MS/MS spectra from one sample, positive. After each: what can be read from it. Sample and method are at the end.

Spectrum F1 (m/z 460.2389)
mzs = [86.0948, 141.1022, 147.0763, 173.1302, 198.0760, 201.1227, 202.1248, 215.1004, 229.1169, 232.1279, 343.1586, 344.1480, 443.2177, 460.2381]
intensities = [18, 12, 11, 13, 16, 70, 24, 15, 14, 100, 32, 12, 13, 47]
assignment = ["", "C7H13N2O+", "C5H11N2O3+", "", "", "C9H17N2O3+", "", "C7H13N5O3+•", "C10H17N2O4+", "C9H18N3O4+", "C14H23N4O6+", "", "", "C19H34N5O8+ precursor"]
Which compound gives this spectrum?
Tentative composition C19H34N5O8+. Confidence 0.51. Retention 115 s.

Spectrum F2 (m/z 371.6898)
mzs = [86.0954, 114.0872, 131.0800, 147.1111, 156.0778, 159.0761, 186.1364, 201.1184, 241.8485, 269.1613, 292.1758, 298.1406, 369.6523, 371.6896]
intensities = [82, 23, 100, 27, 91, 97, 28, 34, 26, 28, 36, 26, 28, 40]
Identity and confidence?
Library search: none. Formula: undetermined. Fragments with one fitting formula: 159.0761 C6H11N2O3+. Retention 110 s.

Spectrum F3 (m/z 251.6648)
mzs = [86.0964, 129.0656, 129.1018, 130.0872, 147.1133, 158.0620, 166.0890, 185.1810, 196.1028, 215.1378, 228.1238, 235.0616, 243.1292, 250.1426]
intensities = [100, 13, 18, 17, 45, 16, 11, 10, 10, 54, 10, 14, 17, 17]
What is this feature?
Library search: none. Formula: undetermined. Retention 95 s.

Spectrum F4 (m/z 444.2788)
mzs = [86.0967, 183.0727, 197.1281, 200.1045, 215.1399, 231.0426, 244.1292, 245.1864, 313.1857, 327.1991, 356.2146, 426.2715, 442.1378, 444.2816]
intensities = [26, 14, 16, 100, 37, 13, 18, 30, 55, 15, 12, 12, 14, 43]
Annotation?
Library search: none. Formula: undetermined. Fragments with one fitting formula: 86.0967 C5H12N+. Retention 128 s.

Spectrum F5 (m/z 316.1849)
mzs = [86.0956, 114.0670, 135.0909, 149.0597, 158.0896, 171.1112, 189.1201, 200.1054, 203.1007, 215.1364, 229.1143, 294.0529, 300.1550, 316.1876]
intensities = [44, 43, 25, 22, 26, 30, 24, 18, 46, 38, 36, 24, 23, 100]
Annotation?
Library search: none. Formula: undetermined. Fragments with one fitting formula: 135.0909 C8H11N2+, 86.0956 C5H12N+. Retention 85 s.

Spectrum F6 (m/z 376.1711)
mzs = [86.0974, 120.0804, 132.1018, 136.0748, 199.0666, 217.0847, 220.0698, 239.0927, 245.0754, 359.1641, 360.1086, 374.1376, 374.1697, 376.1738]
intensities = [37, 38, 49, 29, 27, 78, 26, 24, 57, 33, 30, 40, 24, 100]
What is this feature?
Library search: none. Formula: undetermined. Fragments with one fitting formula: 136.0748 C8H10NO+, 132.1018 C6H14NO2+, 120.0804 C8H10N+. Retention 92 s.

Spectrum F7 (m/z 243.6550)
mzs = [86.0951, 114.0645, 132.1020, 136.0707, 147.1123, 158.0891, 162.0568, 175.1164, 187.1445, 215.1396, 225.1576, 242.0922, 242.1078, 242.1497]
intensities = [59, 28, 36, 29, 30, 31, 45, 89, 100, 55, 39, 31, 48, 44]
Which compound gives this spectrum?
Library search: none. Formula: undetermined. Retention 86 s.

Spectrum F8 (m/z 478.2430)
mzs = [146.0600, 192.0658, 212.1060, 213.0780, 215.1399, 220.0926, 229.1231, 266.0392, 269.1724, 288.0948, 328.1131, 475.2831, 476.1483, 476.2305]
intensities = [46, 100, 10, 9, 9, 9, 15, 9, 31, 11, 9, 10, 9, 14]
assignment = ["C9H8NO+", "C10H10NO3+", "C14H14NO+", "", "", "", "", "", "", "", "", "", "", ""]
What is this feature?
Tentative composition C25H36NO8+. Confidence 0.61. Retention 120 s.
Possible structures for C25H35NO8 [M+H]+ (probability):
  CCCCCCC(=O)Nc1cc2ccc(OC3OC(C)(C)C(OC)C(O)C3O)c(C)c2oc1=O: 0.10
  none of these: 0.90

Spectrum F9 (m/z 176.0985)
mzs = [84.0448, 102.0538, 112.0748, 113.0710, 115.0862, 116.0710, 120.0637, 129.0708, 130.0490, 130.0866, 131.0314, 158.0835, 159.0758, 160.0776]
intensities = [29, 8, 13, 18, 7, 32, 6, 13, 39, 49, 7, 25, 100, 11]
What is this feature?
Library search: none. Formula: undetermined. Fragments with one fitting formula: 115.0862 C5H11N2O+. Retention 18 s.

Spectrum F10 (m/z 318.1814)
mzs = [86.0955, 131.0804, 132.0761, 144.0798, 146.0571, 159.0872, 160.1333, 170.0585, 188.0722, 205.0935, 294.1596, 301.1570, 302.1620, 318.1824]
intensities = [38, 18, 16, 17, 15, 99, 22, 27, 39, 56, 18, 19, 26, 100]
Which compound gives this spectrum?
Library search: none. Formula: undetermined. Fragments with one fitting formula: 144.0798 C10H10N+, 131.0804 C5H11N2O2+, 86.0955 C5H12N+. Retention 140 s.

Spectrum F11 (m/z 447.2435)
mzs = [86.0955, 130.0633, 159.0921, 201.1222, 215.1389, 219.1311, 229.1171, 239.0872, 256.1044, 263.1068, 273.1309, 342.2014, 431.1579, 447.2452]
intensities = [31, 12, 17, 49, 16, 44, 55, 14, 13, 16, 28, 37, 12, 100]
assignment = ["C5H12N+", "", "", "C9H17N2O3+", "C10H19N2O3+", "", "C10H17N2O4+", "C7H15N2O7+", "C11H16N2O5+•", "", "C11H19N3O5+•", "C16H28N3O5+", "", "C19H35N4O8+ precursor"]
What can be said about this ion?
Tentative composition C19H35N4O8+. Confidence 0.57. Retention 95 s.
Possible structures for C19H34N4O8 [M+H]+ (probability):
  Asp-Leu-Leu-Ser, CC(C)CC(NC(=O)C(N)CC(=O)O)C(=O)NC(CC(C)C)C(=O)NC(CO)C(=O)O: 0.21
  none of these: 0.79

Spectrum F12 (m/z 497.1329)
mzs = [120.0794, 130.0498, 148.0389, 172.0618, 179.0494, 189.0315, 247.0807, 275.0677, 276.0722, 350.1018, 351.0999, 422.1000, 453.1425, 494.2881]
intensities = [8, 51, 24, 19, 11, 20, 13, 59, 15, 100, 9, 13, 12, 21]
assignment = ["C8H10N+", "C5H8NO3+", "C8H6NO2+", "C10H8N2O+•", "C13H7O+", "C6H9N2O3S+", "", "C10H15N2O5S+", "", "", "C16H19N2O5S+", "C18H20N3O7S+ loss of C2H5NO2", "C19H25N4O7S+ loss of CO2", ""]
Annotation?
Ion C20H25N4O9S+, likely [M+H]+ of C20H24N4O9S; structure open. Confidence 0.77. Retention 129 s.

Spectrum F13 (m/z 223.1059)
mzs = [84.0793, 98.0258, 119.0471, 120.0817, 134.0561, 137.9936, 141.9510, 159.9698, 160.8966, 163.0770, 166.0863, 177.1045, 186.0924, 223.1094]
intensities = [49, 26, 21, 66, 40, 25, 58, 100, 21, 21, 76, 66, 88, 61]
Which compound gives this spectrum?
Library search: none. Formula: undetermined. Retention 91 s.

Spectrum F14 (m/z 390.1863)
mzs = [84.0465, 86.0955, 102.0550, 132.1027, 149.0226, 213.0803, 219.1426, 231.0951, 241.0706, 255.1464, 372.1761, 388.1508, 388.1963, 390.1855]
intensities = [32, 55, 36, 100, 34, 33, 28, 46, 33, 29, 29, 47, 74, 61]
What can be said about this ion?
Tentative composition C16H28N3O8+. The call may need more than this one scan. Retention 94 s.

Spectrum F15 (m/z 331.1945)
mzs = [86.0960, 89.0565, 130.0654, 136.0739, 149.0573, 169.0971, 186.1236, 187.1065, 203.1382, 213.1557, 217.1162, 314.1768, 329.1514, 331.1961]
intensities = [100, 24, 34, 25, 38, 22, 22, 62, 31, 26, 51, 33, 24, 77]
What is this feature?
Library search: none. Formula: undetermined. Fragments with one fitting formula: 86.0960 C5H12N+. Retention 90 s.

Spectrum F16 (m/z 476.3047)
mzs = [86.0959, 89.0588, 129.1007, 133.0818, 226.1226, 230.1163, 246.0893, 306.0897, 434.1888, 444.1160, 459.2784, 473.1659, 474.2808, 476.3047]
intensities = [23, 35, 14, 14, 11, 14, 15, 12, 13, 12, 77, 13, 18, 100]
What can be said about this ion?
Tentative composition C20H46NO11+. Retention 137 s.

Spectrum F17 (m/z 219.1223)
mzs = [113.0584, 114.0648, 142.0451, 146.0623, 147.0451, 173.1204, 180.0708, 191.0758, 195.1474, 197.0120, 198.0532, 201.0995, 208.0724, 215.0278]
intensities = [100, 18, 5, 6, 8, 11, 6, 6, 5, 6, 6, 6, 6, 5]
assignment = ["C6H9O2+", "", "", "", "", "", "", "", "", "", "", "", "", ""]
Best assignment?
Tentative composition C10H19O5+. The call may need more than this one scan. Confidence 0.83. Retention 148 s.

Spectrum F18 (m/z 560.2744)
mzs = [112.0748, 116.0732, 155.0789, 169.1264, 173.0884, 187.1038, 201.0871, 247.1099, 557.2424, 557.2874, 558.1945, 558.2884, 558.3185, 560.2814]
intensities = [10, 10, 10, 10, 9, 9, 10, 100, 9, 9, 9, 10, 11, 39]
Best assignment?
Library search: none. Formula: undetermined. Retention 139 s.

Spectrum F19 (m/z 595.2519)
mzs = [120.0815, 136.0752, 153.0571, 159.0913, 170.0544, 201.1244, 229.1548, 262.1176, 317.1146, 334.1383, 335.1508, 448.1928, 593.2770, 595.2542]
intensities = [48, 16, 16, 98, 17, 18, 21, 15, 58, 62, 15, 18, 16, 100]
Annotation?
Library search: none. Formula: undetermined. Fragments with one fitting formula: 159.0913 C10H11N2+, 136.0752 C8H10NO+. Retention 151 s.

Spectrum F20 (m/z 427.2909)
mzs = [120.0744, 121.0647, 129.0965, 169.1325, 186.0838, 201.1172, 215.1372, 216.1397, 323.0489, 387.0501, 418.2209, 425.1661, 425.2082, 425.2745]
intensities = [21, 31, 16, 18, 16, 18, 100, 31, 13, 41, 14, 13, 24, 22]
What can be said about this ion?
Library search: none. Formula: undetermined. Fragments with one fitting formula: 121.0647 C8H9O+. Retention 134 s.

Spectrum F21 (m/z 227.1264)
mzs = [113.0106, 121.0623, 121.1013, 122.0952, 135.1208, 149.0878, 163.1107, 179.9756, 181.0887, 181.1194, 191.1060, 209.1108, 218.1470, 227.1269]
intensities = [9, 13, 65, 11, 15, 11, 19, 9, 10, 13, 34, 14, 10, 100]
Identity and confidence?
Tentative composition C12H19O4+. Retention 133 s.

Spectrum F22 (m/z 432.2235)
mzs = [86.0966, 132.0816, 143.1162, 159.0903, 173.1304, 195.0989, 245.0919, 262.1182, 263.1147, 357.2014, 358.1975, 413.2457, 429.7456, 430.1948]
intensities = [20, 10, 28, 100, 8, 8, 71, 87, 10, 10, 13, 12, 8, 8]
assignment = ["C5H12N+", "", "", "C10H11N2+", "", "", "C13H13N2O3+", "C13H16N3O3+", "C14H17NO4+•", "", "C19H26N4O3+•", "", "", ""]
Annotation?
Tentative composition C21H30N5O5+. Confidence 0.59. Retention 149 s.

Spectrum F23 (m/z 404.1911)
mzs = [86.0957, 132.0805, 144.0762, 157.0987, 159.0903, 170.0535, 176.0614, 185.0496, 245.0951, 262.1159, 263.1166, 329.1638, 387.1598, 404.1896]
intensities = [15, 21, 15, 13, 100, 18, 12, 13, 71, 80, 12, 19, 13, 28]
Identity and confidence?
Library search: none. Formula: undetermined. Fragments with one fitting formula: 144.0762 C5H10N3O2+, 132.0805 C9H10N+, 86.0957 C5H12N+. Retention 105 s.

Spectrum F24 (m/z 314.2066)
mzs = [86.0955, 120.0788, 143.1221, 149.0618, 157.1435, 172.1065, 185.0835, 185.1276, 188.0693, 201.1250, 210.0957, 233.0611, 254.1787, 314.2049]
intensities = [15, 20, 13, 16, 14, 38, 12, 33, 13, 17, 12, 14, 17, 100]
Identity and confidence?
Tentative composition C15H28N3O4+. This ion alone may not settle the call. Retention 140 s.

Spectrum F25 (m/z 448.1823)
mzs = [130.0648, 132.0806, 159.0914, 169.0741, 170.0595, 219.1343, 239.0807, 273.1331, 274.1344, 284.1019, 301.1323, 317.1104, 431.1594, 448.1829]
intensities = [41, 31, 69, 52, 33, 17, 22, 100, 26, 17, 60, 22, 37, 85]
assignment = ["C9H8N+", "C9H10N+", "C10H11N2+", "", "C11H8NO+", "", "C14H11N2O2+", "", "", "C15H14N3O3+", "", "C14H15N5O4+•", "", "C20H26N5O7+ precursor"]
Best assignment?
Tentative composition C20H26N5O7+. Confidence 0.85. Retention 97 s.
Possible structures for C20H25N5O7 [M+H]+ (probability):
  NC(=O)CC(NC(=O)C(N)Cc1c[nH]c2ccccc12)C(=O)NC(CCC(=O)O)C(=O)O: 0.21
  NC(=O)CC(N)C(=O)NC(Cc1c[nH]c2ccccc12)C(=O)NC(CCC(=O)O)C(=O)O: 0.08
  NC(=O)CC(NC(=O)C(CCC(=O)O)NC(=O)C(N)Cc1c[nH]c2ccccc12)C(=O)O: 0.03
  none of these: 0.68

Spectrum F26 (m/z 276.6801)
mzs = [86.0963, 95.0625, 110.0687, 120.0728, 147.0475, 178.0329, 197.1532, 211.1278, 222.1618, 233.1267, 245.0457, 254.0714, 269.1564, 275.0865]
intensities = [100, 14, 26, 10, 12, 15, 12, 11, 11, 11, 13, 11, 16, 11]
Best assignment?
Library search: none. Formula: undetermined. Retention 153 s.

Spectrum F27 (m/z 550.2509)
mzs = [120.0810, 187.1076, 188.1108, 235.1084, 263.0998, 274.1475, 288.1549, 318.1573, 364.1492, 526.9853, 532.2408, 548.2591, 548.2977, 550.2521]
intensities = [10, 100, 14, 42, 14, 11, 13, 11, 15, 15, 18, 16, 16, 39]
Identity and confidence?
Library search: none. Formula: undetermined. Precursor loses H2O to 532.2408. Retention 111 s.

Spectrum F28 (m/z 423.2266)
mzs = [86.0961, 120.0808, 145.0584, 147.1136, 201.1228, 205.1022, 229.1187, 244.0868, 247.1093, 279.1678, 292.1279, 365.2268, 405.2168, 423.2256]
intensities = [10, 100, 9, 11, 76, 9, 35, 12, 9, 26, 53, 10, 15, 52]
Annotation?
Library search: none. Formula: undetermined. Fragments with one fitting formula: 120.0808 C8H10N+, 86.0961 C5H12N+. Retention 151 s.

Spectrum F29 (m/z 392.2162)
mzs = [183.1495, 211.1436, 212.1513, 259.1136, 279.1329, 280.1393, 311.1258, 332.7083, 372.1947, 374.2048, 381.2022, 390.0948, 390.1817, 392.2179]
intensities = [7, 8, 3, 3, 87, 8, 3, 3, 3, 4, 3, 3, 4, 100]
assignment = ["", "C11H19N2O2+", "", "", "C14H19N2O4+", "", "", "", "", "C20H28N3O4+ loss of H2O", "", "", "", "C20H30N3O5+ precursor"]
Best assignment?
Tentative composition C20H30N3O5+. Confidence 0.64. Retention 119 s.
Possible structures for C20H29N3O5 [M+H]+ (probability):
  Ile-Pro-Tyr, CCC(C)C(N)C(=O)N1CCCC1C(=O)NC(Cc1ccc(O)cc1)C(=O)O: 0.21
  Leu-Pro-Tyr, CC(C)CC(N)C(=O)N1CCCC1C(=O)NC(Cc1ccc(O)cc1)C(=O)O: 0.19
  CCC(C)C(N)C(=O)N1CCCC1C(=O)NC(Cc1ccccc1O)C(=O)O (in silico): 0.03
  none of these: 0.57

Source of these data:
Source: Mus musculus
Mass spectrometer: maXis
Sample metadata: treatment: saline control; material: feces
Project: CalTech murine model autism study
Keywords: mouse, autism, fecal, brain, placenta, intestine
